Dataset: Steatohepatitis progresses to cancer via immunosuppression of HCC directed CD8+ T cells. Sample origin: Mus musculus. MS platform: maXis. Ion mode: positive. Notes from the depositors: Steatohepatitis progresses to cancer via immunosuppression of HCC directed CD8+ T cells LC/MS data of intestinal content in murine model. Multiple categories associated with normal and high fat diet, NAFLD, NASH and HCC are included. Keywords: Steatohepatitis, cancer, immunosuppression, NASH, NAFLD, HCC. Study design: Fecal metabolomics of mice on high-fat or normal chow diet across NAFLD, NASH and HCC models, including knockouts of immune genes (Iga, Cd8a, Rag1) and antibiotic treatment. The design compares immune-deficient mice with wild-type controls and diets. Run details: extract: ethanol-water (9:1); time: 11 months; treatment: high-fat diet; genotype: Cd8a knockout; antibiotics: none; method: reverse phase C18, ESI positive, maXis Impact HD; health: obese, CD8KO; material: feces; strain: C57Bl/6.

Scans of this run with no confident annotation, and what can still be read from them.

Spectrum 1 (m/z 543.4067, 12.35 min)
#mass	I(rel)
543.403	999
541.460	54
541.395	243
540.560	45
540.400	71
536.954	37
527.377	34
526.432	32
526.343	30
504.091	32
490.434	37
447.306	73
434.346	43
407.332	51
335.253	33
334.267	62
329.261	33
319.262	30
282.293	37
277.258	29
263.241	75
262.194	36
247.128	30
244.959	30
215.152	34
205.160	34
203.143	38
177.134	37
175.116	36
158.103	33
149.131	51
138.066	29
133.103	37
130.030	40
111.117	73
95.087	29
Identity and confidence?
Fragments with one fitting formula: 111.117 C8H15+, 95.087 C7H11+.

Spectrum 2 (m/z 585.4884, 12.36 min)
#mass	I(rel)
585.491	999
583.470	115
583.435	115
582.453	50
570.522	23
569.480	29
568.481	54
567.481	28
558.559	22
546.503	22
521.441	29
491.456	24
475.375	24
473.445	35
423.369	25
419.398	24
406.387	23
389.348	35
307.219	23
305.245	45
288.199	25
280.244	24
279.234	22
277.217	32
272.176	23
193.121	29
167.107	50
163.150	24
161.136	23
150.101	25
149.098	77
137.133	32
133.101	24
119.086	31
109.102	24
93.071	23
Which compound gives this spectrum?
The ion is C38H65O4+. This scan alone may not settle the call.

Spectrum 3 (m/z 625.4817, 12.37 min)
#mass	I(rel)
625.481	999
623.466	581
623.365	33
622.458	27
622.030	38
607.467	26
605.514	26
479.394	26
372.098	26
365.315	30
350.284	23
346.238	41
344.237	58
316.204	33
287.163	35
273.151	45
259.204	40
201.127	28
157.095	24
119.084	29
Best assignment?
The ion is C38H66NaO5+. This ion alone may not settle the call.

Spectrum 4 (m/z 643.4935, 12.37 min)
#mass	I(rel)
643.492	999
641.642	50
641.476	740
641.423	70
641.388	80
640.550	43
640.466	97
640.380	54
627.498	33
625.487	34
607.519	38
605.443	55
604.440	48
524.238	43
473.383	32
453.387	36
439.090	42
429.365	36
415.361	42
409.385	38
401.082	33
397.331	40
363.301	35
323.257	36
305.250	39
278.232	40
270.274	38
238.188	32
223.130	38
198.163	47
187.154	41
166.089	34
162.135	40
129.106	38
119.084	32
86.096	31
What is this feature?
Best ion formula, uncertain: C38H68NaO6+. This scan alone may not settle the call.

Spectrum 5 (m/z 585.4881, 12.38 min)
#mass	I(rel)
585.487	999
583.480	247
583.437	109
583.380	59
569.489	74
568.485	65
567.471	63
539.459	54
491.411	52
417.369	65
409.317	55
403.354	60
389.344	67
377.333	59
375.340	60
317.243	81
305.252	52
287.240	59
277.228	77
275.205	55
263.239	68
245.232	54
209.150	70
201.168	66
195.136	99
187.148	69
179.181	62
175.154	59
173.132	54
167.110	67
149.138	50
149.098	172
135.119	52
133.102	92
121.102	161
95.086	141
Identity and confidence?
Best ion formula, uncertain: C38H65O4+.

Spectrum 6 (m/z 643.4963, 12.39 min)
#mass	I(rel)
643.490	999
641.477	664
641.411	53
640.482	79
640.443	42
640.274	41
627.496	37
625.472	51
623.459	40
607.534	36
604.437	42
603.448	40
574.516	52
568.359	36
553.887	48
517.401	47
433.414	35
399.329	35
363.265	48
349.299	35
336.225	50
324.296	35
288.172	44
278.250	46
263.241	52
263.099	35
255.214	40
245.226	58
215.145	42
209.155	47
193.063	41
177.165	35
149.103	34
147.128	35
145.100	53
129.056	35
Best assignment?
Best ion formula, uncertain: C38H68NaO6+. This scan alone may not settle the call.

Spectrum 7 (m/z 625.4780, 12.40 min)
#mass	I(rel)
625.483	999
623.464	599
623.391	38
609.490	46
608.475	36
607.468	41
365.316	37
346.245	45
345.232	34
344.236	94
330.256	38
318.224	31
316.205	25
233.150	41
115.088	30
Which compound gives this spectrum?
Best ion formula, uncertain: C38H66NaO5+. This ion alone may not settle the call.

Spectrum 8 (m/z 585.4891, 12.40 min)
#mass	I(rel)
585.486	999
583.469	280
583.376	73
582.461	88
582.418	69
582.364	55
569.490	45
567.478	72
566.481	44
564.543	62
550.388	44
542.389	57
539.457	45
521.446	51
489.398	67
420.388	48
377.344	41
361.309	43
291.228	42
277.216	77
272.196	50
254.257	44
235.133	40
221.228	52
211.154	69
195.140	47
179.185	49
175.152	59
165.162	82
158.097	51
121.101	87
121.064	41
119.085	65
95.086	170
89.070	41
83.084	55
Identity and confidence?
Best ion formula, uncertain: C38H65O4+. This scan alone may not settle the call.

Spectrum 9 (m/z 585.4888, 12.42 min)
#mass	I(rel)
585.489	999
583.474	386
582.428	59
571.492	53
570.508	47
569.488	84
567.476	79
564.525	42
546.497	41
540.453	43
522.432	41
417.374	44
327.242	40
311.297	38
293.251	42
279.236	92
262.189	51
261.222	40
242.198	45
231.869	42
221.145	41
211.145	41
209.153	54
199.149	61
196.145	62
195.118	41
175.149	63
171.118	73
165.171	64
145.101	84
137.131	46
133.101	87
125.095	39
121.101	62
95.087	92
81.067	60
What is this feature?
Best ion formula, uncertain: C38H65O4+.

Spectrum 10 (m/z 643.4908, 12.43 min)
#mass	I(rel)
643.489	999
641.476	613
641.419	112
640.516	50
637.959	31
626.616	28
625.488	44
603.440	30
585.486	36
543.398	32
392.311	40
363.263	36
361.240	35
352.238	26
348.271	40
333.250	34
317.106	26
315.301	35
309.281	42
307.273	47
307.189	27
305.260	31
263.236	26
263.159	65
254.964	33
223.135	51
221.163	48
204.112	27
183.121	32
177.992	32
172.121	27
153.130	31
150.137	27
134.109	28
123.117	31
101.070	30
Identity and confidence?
Best ion formula, uncertain: C38H68NaO6+. This scan alone may not settle the call.

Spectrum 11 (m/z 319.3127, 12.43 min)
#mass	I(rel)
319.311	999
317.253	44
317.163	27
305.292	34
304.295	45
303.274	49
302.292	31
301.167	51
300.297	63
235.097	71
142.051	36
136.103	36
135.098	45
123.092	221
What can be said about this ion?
Best ion formula, uncertain: C21H39N2+. This scan alone may not settle the call.

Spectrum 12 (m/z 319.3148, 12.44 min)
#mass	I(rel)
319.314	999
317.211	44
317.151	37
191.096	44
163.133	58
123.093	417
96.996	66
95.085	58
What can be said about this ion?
No confident match or formula.

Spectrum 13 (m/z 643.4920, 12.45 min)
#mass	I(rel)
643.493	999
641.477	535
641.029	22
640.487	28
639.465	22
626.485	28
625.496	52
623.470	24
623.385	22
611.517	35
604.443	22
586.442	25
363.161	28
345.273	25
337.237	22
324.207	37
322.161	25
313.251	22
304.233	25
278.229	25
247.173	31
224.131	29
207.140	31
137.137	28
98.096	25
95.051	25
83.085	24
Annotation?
Best ion formula, uncertain: C38H68NaO6+. This scan alone may not settle the call.

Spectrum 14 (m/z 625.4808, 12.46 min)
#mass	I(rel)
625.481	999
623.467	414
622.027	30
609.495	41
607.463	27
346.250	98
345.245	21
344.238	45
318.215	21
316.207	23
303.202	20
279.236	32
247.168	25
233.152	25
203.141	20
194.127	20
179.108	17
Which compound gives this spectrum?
Best ion formula, uncertain: C38H66NaO5+. This ion alone may not settle the call.

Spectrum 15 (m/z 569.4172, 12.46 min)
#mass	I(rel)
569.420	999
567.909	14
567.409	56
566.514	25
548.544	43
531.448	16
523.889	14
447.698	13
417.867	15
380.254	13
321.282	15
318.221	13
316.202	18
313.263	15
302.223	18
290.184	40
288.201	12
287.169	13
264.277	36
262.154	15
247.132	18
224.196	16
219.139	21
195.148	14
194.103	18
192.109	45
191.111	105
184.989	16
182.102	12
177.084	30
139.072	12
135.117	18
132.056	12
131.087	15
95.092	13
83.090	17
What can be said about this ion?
Fragments with one fitting formula: 135.117 C10H15+, 131.087 C10H11+.

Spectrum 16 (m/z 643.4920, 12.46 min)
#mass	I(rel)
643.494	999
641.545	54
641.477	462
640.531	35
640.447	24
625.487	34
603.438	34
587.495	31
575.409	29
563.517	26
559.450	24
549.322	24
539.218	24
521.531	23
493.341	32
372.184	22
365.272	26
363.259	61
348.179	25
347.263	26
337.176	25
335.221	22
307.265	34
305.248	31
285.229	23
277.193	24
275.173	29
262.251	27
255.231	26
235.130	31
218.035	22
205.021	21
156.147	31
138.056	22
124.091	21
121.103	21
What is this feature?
Best ion formula, uncertain: C38H68NaO6+. This scan alone may not settle the call.
